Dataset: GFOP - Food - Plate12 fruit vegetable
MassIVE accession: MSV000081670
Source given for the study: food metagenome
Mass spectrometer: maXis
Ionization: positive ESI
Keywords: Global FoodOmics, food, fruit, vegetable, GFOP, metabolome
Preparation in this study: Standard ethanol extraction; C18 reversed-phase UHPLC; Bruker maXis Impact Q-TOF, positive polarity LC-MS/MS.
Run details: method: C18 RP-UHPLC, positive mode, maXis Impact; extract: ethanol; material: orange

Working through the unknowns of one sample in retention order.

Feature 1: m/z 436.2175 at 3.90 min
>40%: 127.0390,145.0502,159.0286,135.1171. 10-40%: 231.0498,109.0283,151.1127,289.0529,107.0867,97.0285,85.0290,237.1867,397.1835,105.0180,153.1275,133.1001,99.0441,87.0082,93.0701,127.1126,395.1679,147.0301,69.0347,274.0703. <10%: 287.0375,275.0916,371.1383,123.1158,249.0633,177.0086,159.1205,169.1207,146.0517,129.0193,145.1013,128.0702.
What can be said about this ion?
Likely formula C19H30O10 ([M+NH4]+, ion C19H34NO10+). Confidence 0.79.
Annotated peaks: 231.0498: C9H11O7+ | 159.0286: C6H7O5+ | 153.1275: C10H17O+ | 145.1013: C11H13+ | 145.0502: C6H9O4+ | 135.1171: C10H15+ | 133.1001: C10H13+ | 127.1126: C8H15O+ | 127.0390: C6H7O3+ | 109.0283: C6H5O2+ | 105.0180: C3H5O4+ | 99.0441: C5H7O2+ | 97.0285: C5H5O2+ | 93.0701: C7H9+ | 87.0082: C3H3O3+ | 85.0290: C4H5O2+

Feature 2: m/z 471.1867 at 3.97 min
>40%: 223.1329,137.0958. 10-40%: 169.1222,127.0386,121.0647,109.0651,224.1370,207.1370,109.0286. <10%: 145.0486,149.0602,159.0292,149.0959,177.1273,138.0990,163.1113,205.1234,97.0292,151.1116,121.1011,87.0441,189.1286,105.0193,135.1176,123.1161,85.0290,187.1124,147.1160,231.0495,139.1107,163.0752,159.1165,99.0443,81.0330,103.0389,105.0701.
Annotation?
Ion formula probably C22H31O11+. Confidence 0.78.
Annotated peaks: 223.1329: C13H19O3+ | 207.1370: C13H19O2+ | 177.1273: C12H17O+ | 169.1222: C10H17O2+ | 163.1113: C11H15O+ | 159.0292: C6H7O5+ | 151.1116: C10H15O+ | 149.0959: C10H13O+ | 149.0602: C9H9O2+ | 145.0486: C6H9O4+ | 137.0958: C9H13O+ | 135.1176: C10H15+ | 127.0386: C6H7O3+ | 123.1161: C9H15+ | 121.1011: C9H13+ | 121.0647: C8H9O+ | 109.0651: C7H9O+ | 109.0286: C6H5O2+ | 97.0292: C5H5O2+ | 87.0441: C4H7O2+

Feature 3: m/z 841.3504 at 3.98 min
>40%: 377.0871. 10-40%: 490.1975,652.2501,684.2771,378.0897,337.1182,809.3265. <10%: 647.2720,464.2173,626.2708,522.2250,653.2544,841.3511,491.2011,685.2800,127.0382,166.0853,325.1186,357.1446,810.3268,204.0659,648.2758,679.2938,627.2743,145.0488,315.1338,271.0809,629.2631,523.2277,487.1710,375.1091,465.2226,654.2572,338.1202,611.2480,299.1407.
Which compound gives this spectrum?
Tentatively COC(=O)C1C(=O)c2c([nH]c(Cc3[nH]c(C=O)c(C)c3CCOC3OC(CO)C(O)C(O)C3O)c2C)C1c1[nH]c(CC2NC(=O)C(C(O)CO)=C2C)c(C)c1CCC(=O)O or a related isomer (C41H52N4O15, [M+H]+). Confidence 0.64.
Ranked candidates for C41H52N4O15 [M+H]+: COC(=O)C1C(=O)c2c([nH]c(Cc3[nH]c(C=O)c(C)c3CCOC3OC(CO)C(O)C(O)C3O)c2C)C1c1[nH]c(CC2NC(=O)C(C(O)CO)=C2C)c(C)c1CCC(=O)O, p=64% | something else, p=36%
Annotated peaks: 841.3511: C41H53N4O15+ precursor | 809.3265: C40H49N4O14+ (CH4O lost) | 652.2501: C33H38N3O11+ (C8H15NO4 lost) | 626.2708: C32H40N3O10+ | 490.1975: C27H28N3O6+ | 464.2173: C26H30N3O5+ | 357.1446: C19H21N2O5+ | 337.1182: C19H17N2O4+ | 325.1186: C18H17N2O4+ | 204.0659: C11H10NO3+ | 166.0853: C9H12NO2+ | 127.0382: C6H7O3+

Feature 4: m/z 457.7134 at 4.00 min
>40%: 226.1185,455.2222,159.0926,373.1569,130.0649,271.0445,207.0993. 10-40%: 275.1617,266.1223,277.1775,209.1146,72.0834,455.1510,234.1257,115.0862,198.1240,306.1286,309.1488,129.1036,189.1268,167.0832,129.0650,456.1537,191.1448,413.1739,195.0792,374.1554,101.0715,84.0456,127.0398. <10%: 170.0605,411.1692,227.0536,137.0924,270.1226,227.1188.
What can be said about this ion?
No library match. No confident formula. Fragments with one fitting formula: 130.0649 C9H8N+, 115.0862 C5H11N2O+, 101.0715 C4H9N2O+. Commonly read as 130.0649 (indole methylene), though other structures fit.

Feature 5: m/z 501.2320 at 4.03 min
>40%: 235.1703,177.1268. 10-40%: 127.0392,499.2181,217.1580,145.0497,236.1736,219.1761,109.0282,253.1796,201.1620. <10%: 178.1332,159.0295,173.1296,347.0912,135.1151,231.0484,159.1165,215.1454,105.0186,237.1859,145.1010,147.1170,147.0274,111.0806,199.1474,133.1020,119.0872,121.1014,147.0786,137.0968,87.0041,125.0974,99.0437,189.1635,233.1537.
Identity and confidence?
Likely formula C24H36O11 ([M+H]+, ion C24H37O11+).

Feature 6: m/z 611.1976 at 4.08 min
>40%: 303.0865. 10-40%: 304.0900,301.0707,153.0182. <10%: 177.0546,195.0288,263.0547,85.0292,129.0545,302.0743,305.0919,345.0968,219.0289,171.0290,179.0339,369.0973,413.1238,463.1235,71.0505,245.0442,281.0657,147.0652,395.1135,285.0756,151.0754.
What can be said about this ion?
Tentatively Hesperidin, COc1ccc(C2CC(=O)c3c(O)cc(OC4OC(COC5OC(C)C(O)C(O)C5O)C(O)C(O)C4O)cc3O2)cc1O or a related isomer (C28H34O15, [M+H]+). Confidence 0.52.
Ranked candidates for C28H34O15 [M+H]+: Hesperidin, COc1ccc(C2CC(=O)c3c(O)cc(OC4OC(COC5OC(C)C(O)C(O)C5O)C(O)C(O)C4O)cc3O2)cc1O, p=52% | Neohesperidin, COc1ccc(C2CC(=O)c3c(O)cc(OC4OC(CO)C(O)C(O)C4OC4OC(C)C(O)C(O)C4O)cc3O2)cc1O, p=15% | something else, p=33%
Annotated peaks: 303.0865: C16H15O6+ | 301.0707: C16H13O6+ | 263.0547: C13H11O6+ | 195.0288: C9H7O5+ | 177.0546: C10H9O3+ | 153.0182: C7H5O4+ | 129.0545: C6H9O3+ | 85.0292: C4H5O2+

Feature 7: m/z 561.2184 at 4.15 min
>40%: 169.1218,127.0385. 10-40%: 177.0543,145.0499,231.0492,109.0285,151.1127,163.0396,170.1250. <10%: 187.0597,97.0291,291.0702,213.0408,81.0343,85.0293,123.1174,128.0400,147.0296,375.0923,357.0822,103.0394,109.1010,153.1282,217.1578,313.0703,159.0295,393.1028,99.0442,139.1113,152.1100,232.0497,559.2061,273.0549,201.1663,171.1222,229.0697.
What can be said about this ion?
Likely formula C25H36O14 ([M+H]+, ion C25H37O14+). Confidence 0.75.
Annotated peaks: 375.0923: C15H19O11+ (C10H18O3 lost) | 357.0822: C15H17O10+ | 291.0702: C11H15O9+ | 231.0492: C9H11O7+ | 187.0597: C8H11O5+ | 177.0543: C10H9O3+ | 169.1218: C10H17O2+ | 163.0396: C9H7O3+ | 147.0296: C5H7O5+ | 145.0499: C6H9O4+ | 127.0385: C6H7O3+ | 123.1174: C9H15+ | 109.0285: C6H5O2+ | 103.0394: C4H7O3+ | 97.0291: C5H5O2+ | 85.0293: C4H5O2+ | 81.0343: C5H5O+

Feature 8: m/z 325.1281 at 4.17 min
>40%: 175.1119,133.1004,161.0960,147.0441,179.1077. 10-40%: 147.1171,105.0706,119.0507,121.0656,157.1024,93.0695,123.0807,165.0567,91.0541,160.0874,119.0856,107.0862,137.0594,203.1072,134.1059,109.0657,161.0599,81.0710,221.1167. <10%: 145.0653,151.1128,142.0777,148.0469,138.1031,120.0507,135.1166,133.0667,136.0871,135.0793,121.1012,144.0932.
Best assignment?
Likely formula C16H20O7 ([M+H]+, ion C16H21O7+). Confidence 0.88.
Annotated peaks: 221.1167: C13H17O3+ (C3H4O4 lost) | 203.1072: C13H15O2+ (C3H6O5 lost) | 175.1119: C12H15O+ (C4H6O6 lost) | 161.0960: C11H13O+ (C5H8O6 lost) | 161.0599: C10H9O2+ (C6H12O5 lost) | 160.0874: C11H12O+• | 147.1171: C11H15+ (C5H6O7 lost) | 147.0441: C9H7O2+ (C7H14O5 lost) | 145.0653: C10H9O+ (C6H12O6 lost) | 137.0594: C8H9O2+ (C8H12O5 lost) | 135.1166: C10H15+ (C6H6O7 lost) | 133.1004: C10H13+ (C6H8O7 lost) | 123.0807: C8H11O+ | 121.1012: C9H13+ | 121.0656: C8H9O+ | 119.0856: C9H11+ | 109.0657: C7H9O+ | 107.0862: C8H11+ | 105.0706: C8H9+ | 93.0695: C7H9+ | 91.0541: C7H7+
